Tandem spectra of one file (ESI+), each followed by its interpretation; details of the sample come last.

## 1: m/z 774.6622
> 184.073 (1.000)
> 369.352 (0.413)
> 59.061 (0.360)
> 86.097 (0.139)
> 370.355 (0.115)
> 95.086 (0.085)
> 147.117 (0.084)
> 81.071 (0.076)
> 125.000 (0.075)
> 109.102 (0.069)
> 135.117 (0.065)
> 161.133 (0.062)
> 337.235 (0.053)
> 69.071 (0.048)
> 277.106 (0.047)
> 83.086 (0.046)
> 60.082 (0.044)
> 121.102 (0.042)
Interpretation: By mass alone: 161.133 C12H17+, 147.117 C11H15+, 135.117 C10H15+, 109.102 C8H13+, 95.086 C7H11+, 86.097 C5H12N+, 81.071 C6H9+, 59.061 C2H7N2+. Retention 652 s.

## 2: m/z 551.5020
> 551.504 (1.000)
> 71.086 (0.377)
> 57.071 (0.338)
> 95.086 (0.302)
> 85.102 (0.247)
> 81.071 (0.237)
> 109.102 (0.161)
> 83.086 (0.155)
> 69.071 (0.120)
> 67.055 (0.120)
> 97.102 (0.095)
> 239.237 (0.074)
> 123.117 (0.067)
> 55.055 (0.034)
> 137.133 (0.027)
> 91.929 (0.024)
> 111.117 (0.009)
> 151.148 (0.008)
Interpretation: Best ion formula, uncertain: C35H67O4+. Retention 655 s.
Peak formulas, by exact mass: 551.504 C35H67O4+ precursor; 239.237 C16H31O+; 137.133 C10H17+; 123.117 C9H15+; 109.102 C8H13+; 97.102 C7H13+; 95.086 C7H11+; 85.102 C6H13+; 83.086 C6H11+; 81.071 C6H9+; 71.086 C5H11+; 69.071 C5H9+; 67.055 C5H7+; 57.071 C4H9+; 55.055 C4H7+

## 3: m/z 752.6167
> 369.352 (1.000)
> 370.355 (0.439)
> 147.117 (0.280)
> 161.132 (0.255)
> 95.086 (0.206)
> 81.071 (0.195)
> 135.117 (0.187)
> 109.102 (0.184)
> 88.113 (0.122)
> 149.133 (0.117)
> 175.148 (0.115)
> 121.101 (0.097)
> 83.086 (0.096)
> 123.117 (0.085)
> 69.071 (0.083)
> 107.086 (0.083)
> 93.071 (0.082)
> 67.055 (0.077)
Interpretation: Best ion formula, uncertain: C46H83NNaO5+. Another ion of the same compound would help confirm this. Retention 658 s.
Peak formulas, by exact mass: 175.148 C13H19+; 161.132 C12H17+; 149.133 C11H17+; 147.117 C11H15+; 135.117 C10H15+; 123.117 C9H15+; 121.101 C9H13+; 109.102 C8H13+; 107.086 C8H11+; 95.086 C7H11+; 93.071 C7H9+; 88.113 C5H14N+; 83.086 C6H11+; 81.071 C6H9+; 69.071 C5H9+; 67.055 C5H7+

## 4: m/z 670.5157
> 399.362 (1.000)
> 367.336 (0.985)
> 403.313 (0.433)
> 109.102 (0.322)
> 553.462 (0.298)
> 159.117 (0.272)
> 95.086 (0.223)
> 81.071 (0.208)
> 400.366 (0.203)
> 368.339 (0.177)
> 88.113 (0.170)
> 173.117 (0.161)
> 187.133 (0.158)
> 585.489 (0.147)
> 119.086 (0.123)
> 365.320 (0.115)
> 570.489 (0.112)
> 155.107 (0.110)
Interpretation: Candidate ion formulas, none certain: C40H68N3O5+ (93% of fragment height). By mass alone: 159.117 C12H15+, 119.086 C9H11+, 109.102 C8H13+, 95.086 C7H11+, 88.113 C5H14N+, 81.071 C6H9+. Retention 658 s.

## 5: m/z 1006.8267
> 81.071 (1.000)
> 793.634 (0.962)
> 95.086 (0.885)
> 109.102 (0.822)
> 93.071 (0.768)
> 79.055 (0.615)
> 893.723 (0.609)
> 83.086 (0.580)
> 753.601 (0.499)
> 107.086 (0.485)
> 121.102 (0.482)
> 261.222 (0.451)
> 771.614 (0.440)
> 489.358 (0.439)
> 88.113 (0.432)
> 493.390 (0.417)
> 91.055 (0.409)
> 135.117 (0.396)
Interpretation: By mass alone: 135.117 C10H15+, 121.102 C9H13+, 109.102 C8H13+, 107.086 C8H11+, 95.086 C7H11+, 93.071 C7H9+, 91.055 C7H7+, 88.113 C5H14N+, 83.086 C6H11+, 81.071 C6H9+, 79.055 C6H7+. Possible markers: 91.055 (benzyl or tropylium). Retention 660 s.

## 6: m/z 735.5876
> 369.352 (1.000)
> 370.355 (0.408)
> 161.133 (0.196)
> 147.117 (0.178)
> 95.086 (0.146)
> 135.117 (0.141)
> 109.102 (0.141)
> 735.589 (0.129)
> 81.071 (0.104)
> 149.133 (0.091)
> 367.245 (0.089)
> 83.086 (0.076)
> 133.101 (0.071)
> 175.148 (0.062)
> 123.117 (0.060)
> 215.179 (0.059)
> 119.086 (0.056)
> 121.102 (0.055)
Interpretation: Ion C46H80NaO5+, likely [M+Na]+ of C46H80O5; structure open. Another ion of the same compound would help confirm this. Retention 662 s.
Peak formulas, by exact mass: 735.589 C46H80NaO5+ precursor; 175.148 C13H19+; 161.133 C12H17+; 149.133 C11H17+; 147.117 C11H15+; 135.117 C10H15+; 133.101 C10H13+; 123.117 C9H15+; 121.102 C9H13+; 119.086 C9H11+; 109.102 C8H13+; 95.086 C7H11+; 83.086 C6H11+; 81.071 C6H9+

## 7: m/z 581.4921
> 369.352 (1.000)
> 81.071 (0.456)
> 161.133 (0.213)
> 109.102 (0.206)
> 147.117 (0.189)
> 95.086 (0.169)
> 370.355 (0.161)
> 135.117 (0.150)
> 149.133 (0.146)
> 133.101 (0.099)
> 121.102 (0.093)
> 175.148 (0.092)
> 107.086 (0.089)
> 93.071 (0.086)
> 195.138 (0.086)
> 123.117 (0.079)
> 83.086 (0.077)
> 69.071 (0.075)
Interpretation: Best ion formula, uncertain: C39H65O3+. Retention 662 s.
Peak formulas, by exact mass: 369.352 C27H45+; 195.138 C12H19O2+; 175.148 C13H19+; 161.133 C12H17+; 149.133 C11H17+; 147.117 C11H15+; 135.117 C10H15+; 133.101 C10H13+; 123.117 C9H15+; 121.102 C9H13+; 109.102 C8H13+; 107.086 C8H11+; 95.086 C7H11+; 93.071 C7H9+; 83.086 C6H11+; 81.071 C6H9+; 69.071 C5H9+

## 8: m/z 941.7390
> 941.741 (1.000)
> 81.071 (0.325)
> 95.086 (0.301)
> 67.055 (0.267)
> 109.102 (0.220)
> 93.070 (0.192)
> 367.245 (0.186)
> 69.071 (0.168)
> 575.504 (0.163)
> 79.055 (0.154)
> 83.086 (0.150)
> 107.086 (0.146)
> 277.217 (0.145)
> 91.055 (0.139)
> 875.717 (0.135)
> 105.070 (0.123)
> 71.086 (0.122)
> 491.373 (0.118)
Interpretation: By mass alone: 109.102 C8H13+, 107.086 C8H11+, 105.070 C8H9+, 95.086 C7H11+, 93.070 C7H9+, 91.055 C7H7+, 83.086 C6H11+, 81.071 C6H9+, 79.055 C6H7+, 71.086 C5H11+, 69.071 C5H9+, 67.055 C5H7+. Possible markers: 91.055 (benzyl or tropylium). Retention 668 s.

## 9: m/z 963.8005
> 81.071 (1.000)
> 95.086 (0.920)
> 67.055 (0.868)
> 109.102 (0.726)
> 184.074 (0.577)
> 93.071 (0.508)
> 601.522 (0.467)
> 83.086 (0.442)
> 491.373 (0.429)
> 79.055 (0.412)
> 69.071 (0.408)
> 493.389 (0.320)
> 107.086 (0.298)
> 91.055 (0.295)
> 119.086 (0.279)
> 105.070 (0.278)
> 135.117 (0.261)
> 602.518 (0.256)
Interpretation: By mass alone: 135.117 C10H15+, 119.086 C9H11+, 109.102 C8H13+, 107.086 C8H11+, 105.070 C8H9+, 95.086 C7H11+, 93.071 C7H9+, 91.055 C7H7+, 83.086 C6H11+, 81.071 C6H9+, 79.055 C6H7+, 69.071 C5H9+, 67.055 C5H7+. Possible markers: 91.055 (benzyl or tropylium). Retention 668 s.

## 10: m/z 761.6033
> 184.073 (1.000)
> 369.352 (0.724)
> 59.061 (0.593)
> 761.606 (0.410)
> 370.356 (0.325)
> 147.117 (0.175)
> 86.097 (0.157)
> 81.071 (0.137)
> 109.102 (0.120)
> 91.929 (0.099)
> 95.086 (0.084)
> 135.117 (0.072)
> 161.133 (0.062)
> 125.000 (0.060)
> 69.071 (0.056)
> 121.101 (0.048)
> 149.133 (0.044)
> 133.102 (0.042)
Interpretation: By mass alone: 161.133 C12H17+, 147.117 C11H15+, 135.117 C10H15+, 109.102 C8H13+, 95.086 C7H11+, 86.097 C5H12N+, 81.071 C6H9+, 69.071 C5H9+, 59.061 C2H7N2+. Retention 670 s.

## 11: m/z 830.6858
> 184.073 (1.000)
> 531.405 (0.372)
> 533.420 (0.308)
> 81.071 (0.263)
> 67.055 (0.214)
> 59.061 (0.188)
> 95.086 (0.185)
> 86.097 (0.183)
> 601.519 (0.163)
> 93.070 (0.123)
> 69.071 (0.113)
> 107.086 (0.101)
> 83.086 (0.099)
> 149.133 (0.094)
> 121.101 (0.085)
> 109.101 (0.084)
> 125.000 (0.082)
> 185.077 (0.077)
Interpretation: By mass alone: 149.133 C11H17+, 121.101 C9H13+, 109.101 C8H13+, 107.086 C8H11+, 95.086 C7H11+, 93.070 C7H9+, 86.097 C5H12N+, 83.086 C6H11+, 81.071 C6H9+, 69.071 C5H9+, 67.055 C5H7+, 59.061 C2H7N2+. Retention 670 s.

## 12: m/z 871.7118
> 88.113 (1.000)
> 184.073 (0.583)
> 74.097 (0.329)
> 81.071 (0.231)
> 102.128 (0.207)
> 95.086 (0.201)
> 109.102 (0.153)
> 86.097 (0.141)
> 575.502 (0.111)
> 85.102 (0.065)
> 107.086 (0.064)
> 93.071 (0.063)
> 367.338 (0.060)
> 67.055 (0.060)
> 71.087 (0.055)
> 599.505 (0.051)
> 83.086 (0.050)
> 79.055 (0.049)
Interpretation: By mass alone: 109.102 C8H13+, 107.086 C8H11+, 102.128 C6H16N+, 95.086 C7H11+, 93.071 C7H9+, 88.113 C5H14N+, 86.097 C5H12N+, 85.102 C6H13+, 81.071 C6H9+, 74.097 C4H12N+, 71.087 C5H11+, 67.055 C5H7+. Retention 670 s.

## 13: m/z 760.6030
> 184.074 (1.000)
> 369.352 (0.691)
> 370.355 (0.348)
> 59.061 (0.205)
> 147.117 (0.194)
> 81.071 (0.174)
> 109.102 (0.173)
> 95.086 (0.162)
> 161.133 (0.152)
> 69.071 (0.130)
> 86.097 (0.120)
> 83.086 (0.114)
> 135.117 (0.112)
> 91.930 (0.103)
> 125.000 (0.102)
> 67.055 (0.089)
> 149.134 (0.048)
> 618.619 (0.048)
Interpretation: By mass alone: 161.133 C12H17+, 147.117 C11H15+, 135.117 C10H15+, 109.102 C8H13+, 95.086 C7H11+, 86.097 C5H12N+, 83.086 C6H11+, 81.071 C6H9+, 69.071 C5H9+, 67.055 C5H7+, 59.061 C2H7N2+. Retention 671 s.

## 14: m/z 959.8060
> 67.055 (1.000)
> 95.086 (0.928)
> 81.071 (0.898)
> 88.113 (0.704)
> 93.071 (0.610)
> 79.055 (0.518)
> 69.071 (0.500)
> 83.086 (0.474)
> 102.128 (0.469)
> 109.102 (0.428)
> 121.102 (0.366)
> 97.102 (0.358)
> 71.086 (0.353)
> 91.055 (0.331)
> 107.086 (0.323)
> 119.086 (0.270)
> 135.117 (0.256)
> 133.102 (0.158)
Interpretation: Best ion formula, uncertain: C61H108NaO6+. Retention 672 s.
Peak formulas, by exact mass: 135.117 C10H15+; 133.102 C10H13+; 121.102 C9H13+; 119.086 C9H11+; 109.102 C8H13+; 107.086 C8H11+; 97.102 C7H13+; 95.086 C7H11+; 93.071 C7H9+; 91.055 C7H7+; 83.086 C6H11+; 81.071 C6H9+; 79.055 C6H7+; 71.086 C5H11+; 69.071 C5H9+; 67.055 C5H7+

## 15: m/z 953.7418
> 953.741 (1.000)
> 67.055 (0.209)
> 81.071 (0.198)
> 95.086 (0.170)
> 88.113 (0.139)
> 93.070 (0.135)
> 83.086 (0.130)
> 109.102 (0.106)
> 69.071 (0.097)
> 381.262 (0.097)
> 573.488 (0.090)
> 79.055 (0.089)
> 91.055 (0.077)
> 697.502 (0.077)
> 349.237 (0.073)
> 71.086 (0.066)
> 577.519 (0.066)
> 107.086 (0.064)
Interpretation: By mass alone: 109.102 C8H13+, 107.086 C8H11+, 95.086 C7H11+, 93.070 C7H9+, 91.055 C7H7+, 88.113 C5H14N+, 83.086 C6H11+, 81.071 C6H9+, 79.055 C6H7+, 71.086 C5H11+, 69.071 C5H9+, 67.055 C5H7+. Possible markers: 91.055 (benzyl or tropylium). Retention 673 s.

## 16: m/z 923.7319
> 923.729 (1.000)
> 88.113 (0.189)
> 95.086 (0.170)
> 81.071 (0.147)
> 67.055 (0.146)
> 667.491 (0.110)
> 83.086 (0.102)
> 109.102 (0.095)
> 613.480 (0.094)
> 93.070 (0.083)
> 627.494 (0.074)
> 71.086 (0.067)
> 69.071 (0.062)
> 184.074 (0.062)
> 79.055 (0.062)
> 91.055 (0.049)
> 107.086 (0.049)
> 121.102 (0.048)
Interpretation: By mass alone: 121.102 C9H13+, 109.102 C8H13+, 107.086 C8H11+, 95.086 C7H11+, 93.070 C7H9+, 91.055 C7H7+, 88.113 C5H14N+, 83.086 C6H11+, 81.071 C6H9+, 79.055 C6H7+, 71.086 C5H11+, 69.071 C5H9+, 67.055 C5H7+. Possible markers: 91.055 (benzyl or tropylium). Retention 673 s.

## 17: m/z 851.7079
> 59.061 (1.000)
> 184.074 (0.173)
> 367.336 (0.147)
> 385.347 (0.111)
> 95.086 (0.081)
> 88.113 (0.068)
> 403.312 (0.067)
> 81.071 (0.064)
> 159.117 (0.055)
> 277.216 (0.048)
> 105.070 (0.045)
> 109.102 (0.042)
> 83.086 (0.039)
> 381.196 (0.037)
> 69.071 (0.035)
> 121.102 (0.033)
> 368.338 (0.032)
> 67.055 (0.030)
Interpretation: Best ion formula, uncertain: C50H95N2O8+. Another ion of the same compound would help confirm this. Retention 675 s.
Peak formulas, by exact mass: 403.312 C28H39N2+; 385.347 C27H45O+; 277.216 C18H29O2+; 159.117 C12H15+; 109.102 C8H13+; 105.070 C8H9+; 95.086 C7H11+; 88.113 C5H14N+; 81.071 C6H9+; 59.061 C2H7N2+

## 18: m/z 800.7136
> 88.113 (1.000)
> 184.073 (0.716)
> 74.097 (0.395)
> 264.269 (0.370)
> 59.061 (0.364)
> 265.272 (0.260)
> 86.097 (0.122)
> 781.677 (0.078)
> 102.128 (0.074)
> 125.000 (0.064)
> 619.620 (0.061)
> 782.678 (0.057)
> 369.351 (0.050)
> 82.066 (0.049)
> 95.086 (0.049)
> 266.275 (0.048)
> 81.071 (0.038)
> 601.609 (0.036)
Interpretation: By mass alone: 102.128 C6H16N+, 88.113 C5H14N+, 86.097 C5H12N+, 74.097 C4H12N+, 59.061 C2H7N2+. Retention 675 s.

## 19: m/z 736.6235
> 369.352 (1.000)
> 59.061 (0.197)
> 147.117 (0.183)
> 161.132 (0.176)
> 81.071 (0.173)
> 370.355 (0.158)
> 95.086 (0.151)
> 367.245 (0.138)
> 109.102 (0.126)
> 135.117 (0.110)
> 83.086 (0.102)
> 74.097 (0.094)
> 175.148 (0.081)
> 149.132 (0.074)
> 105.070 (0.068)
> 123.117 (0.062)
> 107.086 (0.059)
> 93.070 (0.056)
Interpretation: Ion C48H82NO4+, likely [M+NH4]+ of C48H78O4; structure open. Retention 677 s.
Peak formulas, by exact mass: 369.352 C27H45+; 367.245 C28H31+; 175.148 C13H19+; 161.132 C12H17+; 149.132 C11H17+; 147.117 C11H15+; 135.117 C10H15+; 123.117 C9H15+; 109.102 C8H13+; 107.086 C8H11+; 105.070 C8H9+; 95.086 C7H11+; 93.070 C7H9+; 83.086 C6H11+; 81.071 C6H9+

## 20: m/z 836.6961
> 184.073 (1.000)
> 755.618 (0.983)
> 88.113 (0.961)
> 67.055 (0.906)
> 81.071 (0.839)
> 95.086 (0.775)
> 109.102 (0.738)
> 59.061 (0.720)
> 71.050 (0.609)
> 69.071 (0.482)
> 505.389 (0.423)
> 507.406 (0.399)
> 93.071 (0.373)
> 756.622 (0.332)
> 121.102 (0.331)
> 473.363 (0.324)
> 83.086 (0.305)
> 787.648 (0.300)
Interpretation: By mass alone: 121.102 C9H13+, 109.102 C8H13+, 95.086 C7H11+, 93.071 C7H9+, 88.113 C5H14N+, 83.086 C6H11+, 81.071 C6H9+, 71.050 C4H7O+, 69.071 C5H9+, 67.055 C5H7+, 59.061 C2H7N2+. Retention 677 s.

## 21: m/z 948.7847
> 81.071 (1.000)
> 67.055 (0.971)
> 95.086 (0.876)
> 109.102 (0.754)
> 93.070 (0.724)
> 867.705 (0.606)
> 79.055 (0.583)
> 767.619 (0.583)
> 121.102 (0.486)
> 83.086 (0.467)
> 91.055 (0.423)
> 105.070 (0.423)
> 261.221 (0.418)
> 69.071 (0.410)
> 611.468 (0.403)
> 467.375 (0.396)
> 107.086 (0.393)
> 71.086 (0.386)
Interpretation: By mass alone: 121.102 C9H13+, 109.102 C8H13+, 107.086 C8H11+, 105.070 C8H9+, 95.086 C7H11+, 93.070 C7H9+, 91.055 C7H7+, 83.086 C6H11+, 81.071 C6H9+, 79.055 C6H7+, 71.086 C5H11+, 69.071 C5H9+, 67.055 C5H7+. Possible markers: 91.055 (benzyl or tropylium). Retention 678 s.

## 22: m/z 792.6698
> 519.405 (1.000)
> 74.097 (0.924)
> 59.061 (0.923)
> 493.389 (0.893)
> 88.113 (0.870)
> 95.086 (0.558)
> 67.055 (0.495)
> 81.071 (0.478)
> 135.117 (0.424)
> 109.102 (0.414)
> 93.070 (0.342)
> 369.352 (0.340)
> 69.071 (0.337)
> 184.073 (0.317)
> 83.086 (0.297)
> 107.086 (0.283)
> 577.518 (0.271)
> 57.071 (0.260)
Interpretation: By mass alone: 135.117 C10H15+, 109.102 C8H13+, 107.086 C8H11+, 95.086 C7H11+, 93.070 C7H9+, 88.113 C5H14N+, 83.086 C6H11+, 81.071 C6H9+, 74.097 C4H12N+, 69.071 C5H9+, 67.055 C5H7+, 59.061 C2H7N2+, 57.071 C4H9+. Retention 678 s.

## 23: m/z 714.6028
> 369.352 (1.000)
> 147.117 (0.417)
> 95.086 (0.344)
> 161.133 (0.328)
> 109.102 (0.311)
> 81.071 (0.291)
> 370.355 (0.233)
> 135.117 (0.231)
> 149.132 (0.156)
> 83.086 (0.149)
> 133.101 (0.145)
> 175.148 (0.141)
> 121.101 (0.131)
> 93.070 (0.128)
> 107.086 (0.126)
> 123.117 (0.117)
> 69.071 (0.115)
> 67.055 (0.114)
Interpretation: Best ion formula, uncertain: C45H80NO5+. A better scan would help confirm this. Retention 679 s.
Peak formulas, by exact mass: 369.352 C27H45+; 175.148 C13H19+; 161.133 C12H17+; 149.132 C11H17+; 147.117 C11H15+; 135.117 C10H15+; 133.101 C10H13+; 123.117 C9H15+; 121.101 C9H13+; 109.102 C8H13+; 107.086 C8H11+; 95.086 C7H11+; 93.070 C7H9+; 83.086 C6H11+; 81.071 C6H9+; 69.071 C5H9+; 67.055 C5H7+

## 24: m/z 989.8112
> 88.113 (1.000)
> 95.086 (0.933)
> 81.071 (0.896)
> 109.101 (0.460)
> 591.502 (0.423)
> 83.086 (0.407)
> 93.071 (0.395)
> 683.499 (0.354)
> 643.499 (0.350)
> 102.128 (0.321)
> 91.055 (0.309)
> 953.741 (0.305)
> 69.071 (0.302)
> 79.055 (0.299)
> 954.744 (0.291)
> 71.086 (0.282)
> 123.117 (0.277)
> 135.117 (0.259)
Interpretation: By mass alone: 135.117 C10H15+, 123.117 C9H15+, 109.101 C8H13+, 102.128 C6H16N+, 95.086 C7H11+, 93.071 C7H9+, 91.055 C7H7+, 88.113 C5H14N+, 83.086 C6H11+, 81.071 C6H9+, 79.055 C6H7+, 71.086 C5H11+, 69.071 C5H9+. Possible markers: 91.055 (benzyl or tropylium). Retention 679 s.

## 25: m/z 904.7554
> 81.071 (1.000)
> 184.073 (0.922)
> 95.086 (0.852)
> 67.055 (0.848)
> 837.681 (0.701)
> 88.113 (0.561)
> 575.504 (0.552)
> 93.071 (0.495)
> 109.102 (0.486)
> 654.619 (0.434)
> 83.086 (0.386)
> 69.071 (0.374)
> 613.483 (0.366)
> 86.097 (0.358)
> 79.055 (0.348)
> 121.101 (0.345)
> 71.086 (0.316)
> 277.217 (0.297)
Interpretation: By mass alone: 121.101 C9H13+, 109.102 C8H13+, 95.086 C7H11+, 93.071 C7H9+, 88.113 C5H14N+, 86.097 C5H12N+, 83.086 C6H11+, 81.071 C6H9+, 79.055 C6H7+, 71.086 C5H11+, 69.071 C5H9+, 67.055 C5H7+. Retention 681 s.

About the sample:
Sample origin: Homo sapiens
Preparation in this study: Plasma lipids extracted with chloroform/methanol (2:1); Ultimate 3000 LC with X-select CSH C18 column, Q-Exactive in data-dependent mode, ESI+ and ESI-; pooled plasma QC.
Material: plasma
Extract: chloroform/methanol (2:1)
Title: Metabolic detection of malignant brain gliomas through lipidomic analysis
